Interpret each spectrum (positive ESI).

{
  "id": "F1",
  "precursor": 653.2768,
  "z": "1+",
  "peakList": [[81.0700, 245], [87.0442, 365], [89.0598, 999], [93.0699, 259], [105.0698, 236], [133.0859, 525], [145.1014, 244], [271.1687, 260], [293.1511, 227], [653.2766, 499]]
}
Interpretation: By mass alone: 145.1014 C11H13+, 105.0698 C8H9+, 93.0699 C7H9+, 89.0598 C4H9O2+, 87.0442 C4H7O2+, 81.0700 C6H9+. Possible markers: 89.0598 (polyethylene glycol unit). Candidate ion formulas, none certain: C25H50O17P+ (score 0.17, explains 100%). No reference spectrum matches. Retention 339 s.

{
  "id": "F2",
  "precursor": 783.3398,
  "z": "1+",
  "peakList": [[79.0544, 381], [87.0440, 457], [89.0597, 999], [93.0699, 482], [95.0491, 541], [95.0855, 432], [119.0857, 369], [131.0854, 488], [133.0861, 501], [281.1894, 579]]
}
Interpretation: By mass alone: 131.0854 C10H11+, 119.0857 C9H11+, 95.0855 C7H11+, 95.0491 C6H7O+, 93.0699 C7H9+, 89.0597 C4H9O2+, 87.0440 C4H7O2+, 79.0544 C6H7+. Possible markers: 89.0597 (polyethylene glycol unit). No formula scored well. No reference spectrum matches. Retention 339 s.

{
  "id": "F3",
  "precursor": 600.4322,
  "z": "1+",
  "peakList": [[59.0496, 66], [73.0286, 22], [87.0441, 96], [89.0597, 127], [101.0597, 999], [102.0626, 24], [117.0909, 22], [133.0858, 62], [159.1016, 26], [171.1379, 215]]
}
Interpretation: Ion formula probably C29H62NO11+. Retention 339 s.
Ranked candidates for C29H58O11 [M+NH4]+: CC(=O)OCC(C)OCC(C)OCC(C)OCC(C)OCC(C)OCC(C)OCC(C)OCC(C)OCC(C)O (in silico) 0.09; CCC(=O)OCCOCC(C)OCC(C)OCC(C)OCC(C)OCC(C)OCC(C)OCC(C)OCC(C)O (in silico) 0.04; none of these 0.87

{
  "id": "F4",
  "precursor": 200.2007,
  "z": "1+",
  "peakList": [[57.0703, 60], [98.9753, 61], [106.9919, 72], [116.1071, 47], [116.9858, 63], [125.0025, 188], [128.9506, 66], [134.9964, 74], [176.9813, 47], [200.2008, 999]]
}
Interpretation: Likely formula C12H25NO ([M+H]+, ion C12H26NO+). Retention 339 s.

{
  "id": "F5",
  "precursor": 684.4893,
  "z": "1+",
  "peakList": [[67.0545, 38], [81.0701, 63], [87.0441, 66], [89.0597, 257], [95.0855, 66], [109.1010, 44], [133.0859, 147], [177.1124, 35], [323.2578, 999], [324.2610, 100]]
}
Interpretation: By mass alone: 95.0855 C7H11+, 89.0597 C4H9O2+, 87.0441 C4H7O2+, 81.0701 C6H9+. Possible markers: 89.0597 (polyethylene glycol unit). Candidate ion formulas, none certain: C34H70NO12+ (score 0.55, explains 94%). If right, neutral C34H66O12, [M+NH4]+. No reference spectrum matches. Retention 340 s.

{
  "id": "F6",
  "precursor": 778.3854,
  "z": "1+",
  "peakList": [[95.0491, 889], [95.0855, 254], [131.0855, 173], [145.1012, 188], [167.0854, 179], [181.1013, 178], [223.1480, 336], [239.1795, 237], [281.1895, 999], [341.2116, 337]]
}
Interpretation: Ion formula probably C36H60NO17+. Retention 340 s.

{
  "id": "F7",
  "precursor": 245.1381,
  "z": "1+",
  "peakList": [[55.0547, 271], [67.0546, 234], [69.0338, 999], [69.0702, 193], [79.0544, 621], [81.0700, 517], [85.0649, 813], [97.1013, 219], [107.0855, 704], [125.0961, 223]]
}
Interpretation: By mass alone: 125.0961 C8H13O+, 107.0855 C8H11+, 85.0649 C5H9O+, 81.0700 C6H9+, 79.0544 C6H7+, 69.0338 C4H5O+, 67.0546 C5H7+, 55.0547 C4H7+. No formula scored well. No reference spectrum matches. Retention 340 s.

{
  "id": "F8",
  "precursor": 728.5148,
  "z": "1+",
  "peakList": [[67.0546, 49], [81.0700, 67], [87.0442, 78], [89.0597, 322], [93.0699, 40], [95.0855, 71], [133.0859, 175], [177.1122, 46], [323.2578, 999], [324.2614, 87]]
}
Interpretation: Ion formula probably C36H74NO13+. Retention 340 s.

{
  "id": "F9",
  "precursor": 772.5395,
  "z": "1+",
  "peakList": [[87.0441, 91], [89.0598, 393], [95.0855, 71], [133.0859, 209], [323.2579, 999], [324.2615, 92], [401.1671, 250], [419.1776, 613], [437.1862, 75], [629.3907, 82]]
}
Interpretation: Ion formula probably C38H78NO14+. The call may need more than this one scan. Retention 341 s.

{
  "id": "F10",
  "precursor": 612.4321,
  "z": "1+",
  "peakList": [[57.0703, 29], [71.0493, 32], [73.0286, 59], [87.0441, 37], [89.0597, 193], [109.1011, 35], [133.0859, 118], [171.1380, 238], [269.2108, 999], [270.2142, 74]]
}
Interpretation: By mass alone: 171.1380 C10H19O2+, 89.0597 C4H9O2+, 73.0286 C3H5O2+. Possible markers: 89.0597 (polyethylene glycol unit). No formula scored well. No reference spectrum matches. Retention 341 s.

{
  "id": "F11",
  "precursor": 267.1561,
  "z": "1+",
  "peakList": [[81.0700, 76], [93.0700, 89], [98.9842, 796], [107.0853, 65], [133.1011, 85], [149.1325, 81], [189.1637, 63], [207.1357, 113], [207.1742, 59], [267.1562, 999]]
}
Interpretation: Losses from the precursor: C2H4O2 to 207.1357. Ion formula probably C13H24NaO4+. Retention 342 s.

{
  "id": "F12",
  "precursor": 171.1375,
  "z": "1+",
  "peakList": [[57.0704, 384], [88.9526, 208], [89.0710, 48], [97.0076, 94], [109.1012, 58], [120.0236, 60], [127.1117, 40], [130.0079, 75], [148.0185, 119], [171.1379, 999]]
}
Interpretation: Tentatively 2-hydroxyethyl octanoate, CCCCCCCC(=O)OCCO or a related isomer (C10H20O3, [M+H-H2O]+). Retention 342 s.

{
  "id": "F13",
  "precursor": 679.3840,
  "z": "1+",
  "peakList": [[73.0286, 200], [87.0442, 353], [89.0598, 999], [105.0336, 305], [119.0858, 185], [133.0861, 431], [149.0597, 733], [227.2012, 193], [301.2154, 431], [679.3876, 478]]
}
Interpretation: By mass alone: 119.0858 C9H11+, 89.0598 C4H9O2+, 87.0442 C4H7O2+, 73.0286 C3H5O2+. Possible markers: 89.0598 (polyethylene glycol unit). Candidate ion formulas, none certain: C40H55O9+ (score 0.71, explains 100%). If right, neutral C40H54O9, [M+H]+. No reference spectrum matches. Retention 342 s.

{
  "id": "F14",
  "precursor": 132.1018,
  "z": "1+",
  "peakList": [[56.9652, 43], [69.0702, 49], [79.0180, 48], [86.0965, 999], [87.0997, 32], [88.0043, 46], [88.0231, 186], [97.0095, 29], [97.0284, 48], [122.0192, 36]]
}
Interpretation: Losses from the precursor: CH2O2 to 86.0965. Tentatively Leucine, CC(C)CC(N)C(=O)O or a related isomer (C6H13NO2, [M+H]+). Retention 343 s.
Ranked candidates for C6H13NO2 [M+H]+: Leucine, CC(C)CC(N)C(=O)O 0.50; Isoleucine, CCC(C)C(N)C(=O)O 0.08; Norleucine, CCCCC(N)C(=O)O 0.03; none of these 0.39

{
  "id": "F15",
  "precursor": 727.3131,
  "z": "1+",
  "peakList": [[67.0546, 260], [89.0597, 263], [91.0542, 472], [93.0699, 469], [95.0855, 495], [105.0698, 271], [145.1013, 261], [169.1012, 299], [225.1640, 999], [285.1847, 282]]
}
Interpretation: By mass alone: 169.1012 C13H13+, 145.1013 C11H13+, 105.0698 C8H9+, 95.0855 C7H11+, 93.0699 C7H9+, 91.0542 C7H7+, 89.0597 C4H9O2+, 67.0546 C5H7+. Possible markers: 91.0542 (benzyl or tropylium), 89.0597 (polyethylene glycol unit). Candidate ion formulas, none certain: C30H51N2O18+ (score 0.70, explains 100%); C42H47O11+ (score 0.10, explains 100%). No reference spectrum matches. Retention 343 s.

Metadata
Organism or sample type: Homo sapiens
Acquired on: Q Exactive
Study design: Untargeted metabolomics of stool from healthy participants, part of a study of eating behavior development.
Clinical group: healthy
Extract: ethanol-water (9:1)
Material: stool
Method: C18 RP-UHPLC, Q Exactive, positive mode
Study: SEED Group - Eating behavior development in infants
Keywords: Metabolomics
